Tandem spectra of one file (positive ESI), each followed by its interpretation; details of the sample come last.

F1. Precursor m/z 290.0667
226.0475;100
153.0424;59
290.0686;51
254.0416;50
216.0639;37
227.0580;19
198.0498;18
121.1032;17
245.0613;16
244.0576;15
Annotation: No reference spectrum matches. Formula: undetermined. Retention time: 3.3 min.

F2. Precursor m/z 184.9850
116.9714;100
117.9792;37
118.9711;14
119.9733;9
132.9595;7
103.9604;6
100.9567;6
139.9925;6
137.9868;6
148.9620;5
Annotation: Likely inorganic or metal-containing ion. (p = 0.80). Retention time: 11.5 min.

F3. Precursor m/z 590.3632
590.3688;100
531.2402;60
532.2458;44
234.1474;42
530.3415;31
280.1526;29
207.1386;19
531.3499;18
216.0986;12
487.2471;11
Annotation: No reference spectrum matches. Formula: undetermined. Mass differences fit C2H4O2 to 530.3415. Retention time: 7.5 min.

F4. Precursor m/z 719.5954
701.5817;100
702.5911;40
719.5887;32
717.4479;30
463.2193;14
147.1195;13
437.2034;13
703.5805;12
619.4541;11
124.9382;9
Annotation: C46H80NaO4+; most likely C46H80O4 as [M+Na]+. No structure assigned. This scan alone may not settle the call. (p = 0.74). Retention time: 12.1 min.
Peaks: 701.5817 C46H78NaO3+ (loss of H2O); 702.5911 C46H79NaO3+•; 719.5887 C46H80NaO4+ (precursor)

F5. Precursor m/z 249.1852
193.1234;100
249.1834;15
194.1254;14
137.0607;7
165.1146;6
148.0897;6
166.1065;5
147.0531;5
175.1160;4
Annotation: Ion formula probably C16H25O2+. This scan alone may not settle the call. Retention time: 6.1 min.

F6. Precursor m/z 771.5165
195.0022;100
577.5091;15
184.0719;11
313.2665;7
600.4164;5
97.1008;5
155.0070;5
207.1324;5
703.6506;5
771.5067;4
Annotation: Ion formula probably C40H77NaO10P+. Retention time: 10.2 min.
Peaks: 97.1008 C7H13+; 184.0719 C9H12O4+•; 195.0022 C3H9NaO6P+; 771.5067 C40H77NaO10P+ (precursor)

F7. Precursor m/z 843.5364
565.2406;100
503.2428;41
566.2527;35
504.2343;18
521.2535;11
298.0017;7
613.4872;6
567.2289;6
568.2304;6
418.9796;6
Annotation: Ion formula probably C53H71N4O5+. (p = 0.54). Retention time: 10.7 min.
Peaks: 503.2428 C32H31N4O2+; 504.2343 C28H32N4O5+•; 521.2535 C32H33N4O3+; 566.2527 C33H34N4O5+•

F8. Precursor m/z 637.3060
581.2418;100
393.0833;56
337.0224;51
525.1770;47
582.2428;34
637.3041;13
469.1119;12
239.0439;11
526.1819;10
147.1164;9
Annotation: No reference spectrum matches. Formula: undetermined. Mass differences fit C4H8 to 581.2418. Fragments with one fitting formula: 147.1164 C11H15+. Retention time: 7.5 min.

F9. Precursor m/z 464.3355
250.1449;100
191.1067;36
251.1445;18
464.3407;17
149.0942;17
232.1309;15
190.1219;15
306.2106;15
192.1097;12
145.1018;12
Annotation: Ion formula probably C27H46NO5+. Retention time: 7.9 min.

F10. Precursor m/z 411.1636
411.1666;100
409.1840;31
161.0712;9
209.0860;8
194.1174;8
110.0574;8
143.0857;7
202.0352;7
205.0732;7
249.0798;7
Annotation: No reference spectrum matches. Formula: undetermined. Fragments with one fitting formula: 143.0857 C11H11+. Retention time: 2.6 min.

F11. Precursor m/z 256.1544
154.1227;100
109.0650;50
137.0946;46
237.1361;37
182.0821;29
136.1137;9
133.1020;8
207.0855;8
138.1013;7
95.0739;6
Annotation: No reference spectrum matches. Formula: undetermined. Fragments with one fitting formula: 154.1227 C9H16NO+, 109.0650 C7H9O+. Retention time: 3.4 min.

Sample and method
Organism: Atta texana
Acquired on: maXis
Material: fungus garden
Method: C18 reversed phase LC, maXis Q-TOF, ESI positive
Extract: dichloromethane-methanol (2:1)
Setting: fungus garden layer A
Study: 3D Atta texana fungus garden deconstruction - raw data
Tags: Atta texana, Fungus-growing Atta texana
